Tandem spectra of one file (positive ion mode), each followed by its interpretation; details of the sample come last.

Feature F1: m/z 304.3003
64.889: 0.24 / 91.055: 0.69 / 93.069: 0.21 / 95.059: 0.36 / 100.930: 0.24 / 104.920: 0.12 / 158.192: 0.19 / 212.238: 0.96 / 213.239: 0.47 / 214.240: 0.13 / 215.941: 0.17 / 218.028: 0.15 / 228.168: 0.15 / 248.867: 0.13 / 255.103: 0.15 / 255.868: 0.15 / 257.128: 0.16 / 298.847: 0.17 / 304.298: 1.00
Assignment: Likely Benzododecinium, CCCCCCCCCCCC[N+](C)(C)Cc1ccccc1 or a close isomer (C21H38N, [M]+). Retention time: 1745 s. Collision energy 15.

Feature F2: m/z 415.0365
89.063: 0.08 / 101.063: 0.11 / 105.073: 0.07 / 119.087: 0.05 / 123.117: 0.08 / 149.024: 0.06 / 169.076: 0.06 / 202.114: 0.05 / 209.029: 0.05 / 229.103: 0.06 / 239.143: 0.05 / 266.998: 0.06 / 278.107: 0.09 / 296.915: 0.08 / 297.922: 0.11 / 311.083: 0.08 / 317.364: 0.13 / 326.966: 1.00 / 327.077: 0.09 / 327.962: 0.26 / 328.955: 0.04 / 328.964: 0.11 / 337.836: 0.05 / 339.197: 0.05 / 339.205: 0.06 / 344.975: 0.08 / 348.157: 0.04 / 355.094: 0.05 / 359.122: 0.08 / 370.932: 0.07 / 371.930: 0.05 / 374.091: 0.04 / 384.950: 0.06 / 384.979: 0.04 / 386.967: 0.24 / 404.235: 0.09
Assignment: Small ions: 123.117 C9H15+. Tentative formulas, best first: C14H17N4O5P2S+ (67% of fragment height). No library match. Retention time: 1746 s. Collision energy 15.

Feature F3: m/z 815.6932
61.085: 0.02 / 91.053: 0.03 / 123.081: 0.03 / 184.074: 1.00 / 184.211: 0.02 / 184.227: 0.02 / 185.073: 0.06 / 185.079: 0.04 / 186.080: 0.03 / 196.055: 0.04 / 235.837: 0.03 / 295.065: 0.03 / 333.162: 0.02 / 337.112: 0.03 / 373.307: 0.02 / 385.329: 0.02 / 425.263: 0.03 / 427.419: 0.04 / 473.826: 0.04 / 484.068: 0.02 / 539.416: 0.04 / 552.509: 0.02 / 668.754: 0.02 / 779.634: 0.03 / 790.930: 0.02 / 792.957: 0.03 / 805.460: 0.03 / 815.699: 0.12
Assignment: C47H96N2O6P+; most likely C47H95N2O6P as [M+H]+. No structure assigned. (p = 0.80). Retention time: 1746 s. Collision energy 15.

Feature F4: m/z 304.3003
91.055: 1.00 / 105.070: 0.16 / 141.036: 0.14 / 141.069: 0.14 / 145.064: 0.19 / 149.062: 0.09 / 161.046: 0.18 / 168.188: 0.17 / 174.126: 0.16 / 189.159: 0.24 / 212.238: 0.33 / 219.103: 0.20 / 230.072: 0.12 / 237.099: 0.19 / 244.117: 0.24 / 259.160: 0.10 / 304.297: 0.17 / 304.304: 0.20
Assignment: Tentative composition C21H38N+. Retention time: 1746 s. Collision energy 15.

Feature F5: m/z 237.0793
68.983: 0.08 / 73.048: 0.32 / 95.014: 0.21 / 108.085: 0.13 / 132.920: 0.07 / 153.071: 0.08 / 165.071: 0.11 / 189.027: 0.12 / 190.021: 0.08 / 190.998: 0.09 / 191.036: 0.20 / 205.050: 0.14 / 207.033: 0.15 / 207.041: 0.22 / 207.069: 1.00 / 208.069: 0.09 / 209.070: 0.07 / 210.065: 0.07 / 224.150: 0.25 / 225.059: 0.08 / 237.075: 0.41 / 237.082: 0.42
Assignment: Precursor loses CH2O to 207.069, C2H6O to 191.036. No formula scored well. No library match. Retention time: 1747 s. Collision energy 15.

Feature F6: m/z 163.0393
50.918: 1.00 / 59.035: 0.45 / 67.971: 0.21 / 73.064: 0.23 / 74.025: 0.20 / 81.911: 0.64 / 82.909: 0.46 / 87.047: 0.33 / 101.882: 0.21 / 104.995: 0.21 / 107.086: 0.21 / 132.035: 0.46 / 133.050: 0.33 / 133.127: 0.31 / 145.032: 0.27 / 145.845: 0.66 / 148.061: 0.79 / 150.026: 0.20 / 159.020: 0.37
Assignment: The ion is C9H7O3+. This scan alone may not settle the call. Some main peaks are unassigned, so the spectrum may be mixed. Retention time: 1747 s. Collision energy 15.

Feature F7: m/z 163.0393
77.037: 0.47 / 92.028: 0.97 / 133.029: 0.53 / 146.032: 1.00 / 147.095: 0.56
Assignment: Tentative composition C9H7O3+. Some main peaks are unassigned, so the spectrum may be mixed. Retention time: 1747 s. Collision energy 15.

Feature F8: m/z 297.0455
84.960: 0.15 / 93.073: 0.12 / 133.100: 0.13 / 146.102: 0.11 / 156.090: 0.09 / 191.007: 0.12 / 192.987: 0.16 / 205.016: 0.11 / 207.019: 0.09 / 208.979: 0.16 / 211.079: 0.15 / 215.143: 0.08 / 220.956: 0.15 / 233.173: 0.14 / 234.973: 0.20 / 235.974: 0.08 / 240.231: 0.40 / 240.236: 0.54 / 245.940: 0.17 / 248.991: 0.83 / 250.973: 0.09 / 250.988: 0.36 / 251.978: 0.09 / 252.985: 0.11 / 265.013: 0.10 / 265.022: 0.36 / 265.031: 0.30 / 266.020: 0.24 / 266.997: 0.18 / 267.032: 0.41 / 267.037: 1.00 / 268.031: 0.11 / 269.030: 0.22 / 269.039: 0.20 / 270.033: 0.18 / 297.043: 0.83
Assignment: Precursor loses HCN to 270.033, CH2O to 267.037. No formula scored well. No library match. Retention time: 1748 s. Collision energy 15.

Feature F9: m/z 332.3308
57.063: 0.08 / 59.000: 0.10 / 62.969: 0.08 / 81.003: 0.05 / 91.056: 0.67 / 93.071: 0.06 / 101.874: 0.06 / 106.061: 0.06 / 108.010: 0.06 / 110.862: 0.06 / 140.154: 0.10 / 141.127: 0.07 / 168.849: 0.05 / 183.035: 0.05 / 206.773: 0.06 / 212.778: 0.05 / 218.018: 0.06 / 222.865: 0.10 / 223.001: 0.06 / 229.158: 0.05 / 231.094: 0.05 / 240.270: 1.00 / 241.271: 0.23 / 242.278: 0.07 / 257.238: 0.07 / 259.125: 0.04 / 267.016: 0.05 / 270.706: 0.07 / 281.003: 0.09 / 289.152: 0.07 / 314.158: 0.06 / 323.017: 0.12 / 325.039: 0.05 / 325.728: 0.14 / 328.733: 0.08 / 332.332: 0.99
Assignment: [M]+ of C23H42N; a weak lead is Benzyl-dimethyl-tetradecylammonium, CCCCCCCCCCCCCC[N+](C)(C)Cc1ccccc1 or something close to it. Retention time: 1749 s. Collision energy 15.

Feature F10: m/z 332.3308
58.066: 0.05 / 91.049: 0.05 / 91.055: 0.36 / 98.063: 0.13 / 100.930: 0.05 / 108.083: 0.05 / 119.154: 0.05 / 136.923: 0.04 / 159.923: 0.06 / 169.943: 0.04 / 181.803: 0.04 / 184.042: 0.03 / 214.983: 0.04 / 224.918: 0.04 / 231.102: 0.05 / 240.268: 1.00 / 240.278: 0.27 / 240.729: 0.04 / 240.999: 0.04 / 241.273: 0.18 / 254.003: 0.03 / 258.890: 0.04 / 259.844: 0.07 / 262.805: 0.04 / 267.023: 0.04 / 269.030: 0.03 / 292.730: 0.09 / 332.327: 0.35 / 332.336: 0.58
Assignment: [M]+ of C23H42N; a weak lead is Benzyl-dimethyl-tetradecylammonium, CCCCCCCCCCCCCC[N+](C)(C)Cc1ccccc1 or something close to it. Class: Benzene and substituted derivatives. (p = 0.62). Retention time: 1749 s. Collision energy 15.
Peak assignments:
- 58.066 C3H8N+
- 91.055 C7H7+
- 240.268 C16H34N+ loss of C7H8
- 332.327 C23H42N+ precursor
Candidates, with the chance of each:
- 0.62 Benzyl-dimethyl-tetradecylammonium, CCCCCCCCCCCCCC[N+](C)(C)Cc1ccccc1 as [M]+
- 0.08 N-benzylhexadecan-1-amine, CCCCCCCCCCCCCCCCNCc1ccccc1 as [M+H]+
- 0.03 Piptamine(antibiotic), CCCCCCCCCCCCCCCN(C)Cc1ccccc1 as [M+H]+
- 0.27 not listed

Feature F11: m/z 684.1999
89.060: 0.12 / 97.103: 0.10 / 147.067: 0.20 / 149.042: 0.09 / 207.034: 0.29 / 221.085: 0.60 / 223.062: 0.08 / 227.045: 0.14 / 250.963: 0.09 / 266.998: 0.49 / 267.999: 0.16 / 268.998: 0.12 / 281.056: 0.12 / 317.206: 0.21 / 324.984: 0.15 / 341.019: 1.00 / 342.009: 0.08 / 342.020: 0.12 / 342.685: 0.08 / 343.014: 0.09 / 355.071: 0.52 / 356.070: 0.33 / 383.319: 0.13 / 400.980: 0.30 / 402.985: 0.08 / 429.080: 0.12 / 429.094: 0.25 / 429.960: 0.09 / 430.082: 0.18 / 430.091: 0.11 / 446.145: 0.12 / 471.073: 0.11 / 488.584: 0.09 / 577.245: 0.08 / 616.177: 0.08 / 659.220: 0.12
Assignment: Likely siloxane background ion. (p = 0.95). Retention time: 1750 s. Collision energy 15.

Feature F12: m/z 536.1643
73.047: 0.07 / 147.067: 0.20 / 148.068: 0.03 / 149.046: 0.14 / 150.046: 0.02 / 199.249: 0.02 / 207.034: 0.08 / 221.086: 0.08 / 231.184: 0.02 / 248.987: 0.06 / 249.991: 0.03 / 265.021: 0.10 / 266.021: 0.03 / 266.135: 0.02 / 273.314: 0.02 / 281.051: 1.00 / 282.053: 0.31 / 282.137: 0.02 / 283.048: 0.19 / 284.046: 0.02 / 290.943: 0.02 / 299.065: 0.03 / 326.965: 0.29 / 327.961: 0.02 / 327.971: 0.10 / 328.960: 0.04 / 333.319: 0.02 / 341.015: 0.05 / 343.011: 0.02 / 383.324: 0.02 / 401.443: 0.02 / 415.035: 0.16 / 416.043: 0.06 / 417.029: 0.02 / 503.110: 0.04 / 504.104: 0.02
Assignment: Likely siloxane background ion. (p = 0.95). Retention time: 1753 s. Collision energy 15.

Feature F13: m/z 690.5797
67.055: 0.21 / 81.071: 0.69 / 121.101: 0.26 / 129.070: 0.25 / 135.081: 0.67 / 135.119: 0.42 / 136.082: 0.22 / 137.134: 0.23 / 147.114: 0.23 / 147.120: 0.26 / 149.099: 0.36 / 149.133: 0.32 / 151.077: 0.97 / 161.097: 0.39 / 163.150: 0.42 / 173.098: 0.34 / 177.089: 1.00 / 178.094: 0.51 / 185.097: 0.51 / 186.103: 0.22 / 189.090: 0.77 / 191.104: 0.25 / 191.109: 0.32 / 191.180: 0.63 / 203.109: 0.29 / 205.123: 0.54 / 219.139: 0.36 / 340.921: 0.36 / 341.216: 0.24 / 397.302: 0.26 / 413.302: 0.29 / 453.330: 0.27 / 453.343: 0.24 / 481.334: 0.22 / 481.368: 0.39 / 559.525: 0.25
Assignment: Small ions: 149.133 C11H17+, 121.101 C9H13+, 81.071 C6H9+, 67.055 C5H7+. No formula scored well. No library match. Retention time: 1753 s. Collision energy 15.

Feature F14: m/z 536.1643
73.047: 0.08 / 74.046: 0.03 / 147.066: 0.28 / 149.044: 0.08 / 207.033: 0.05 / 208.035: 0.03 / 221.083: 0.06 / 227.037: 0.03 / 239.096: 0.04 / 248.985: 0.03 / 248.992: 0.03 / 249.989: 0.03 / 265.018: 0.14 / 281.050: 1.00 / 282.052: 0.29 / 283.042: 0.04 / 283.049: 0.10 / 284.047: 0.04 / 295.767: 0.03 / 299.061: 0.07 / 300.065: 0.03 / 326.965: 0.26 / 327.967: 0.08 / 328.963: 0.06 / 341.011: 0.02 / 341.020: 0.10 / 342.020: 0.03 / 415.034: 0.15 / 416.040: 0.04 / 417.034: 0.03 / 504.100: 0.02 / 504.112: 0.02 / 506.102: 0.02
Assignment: Likely siloxane background ion. (p = 0.95). Retention time: 1753 s. Collision energy 15.

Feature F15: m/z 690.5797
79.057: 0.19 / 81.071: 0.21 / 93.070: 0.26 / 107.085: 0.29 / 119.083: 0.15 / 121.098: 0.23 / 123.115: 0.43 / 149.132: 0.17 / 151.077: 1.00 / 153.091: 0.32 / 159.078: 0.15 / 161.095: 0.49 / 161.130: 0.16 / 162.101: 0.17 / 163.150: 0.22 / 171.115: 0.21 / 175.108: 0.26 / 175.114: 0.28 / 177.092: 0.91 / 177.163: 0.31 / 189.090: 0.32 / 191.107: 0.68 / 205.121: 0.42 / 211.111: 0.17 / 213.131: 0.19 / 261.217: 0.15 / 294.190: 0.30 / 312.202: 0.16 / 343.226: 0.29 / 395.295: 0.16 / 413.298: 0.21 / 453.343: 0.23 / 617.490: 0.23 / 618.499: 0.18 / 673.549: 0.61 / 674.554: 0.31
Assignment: Precursor loses NH3 to 673.549. Small ions: 93.070 C7H9+, 81.071 C6H9+. No formula scored well. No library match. Retention time: 1753 s. Collision energy 15.

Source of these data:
MS platform: Waters SYNAPT G2-S
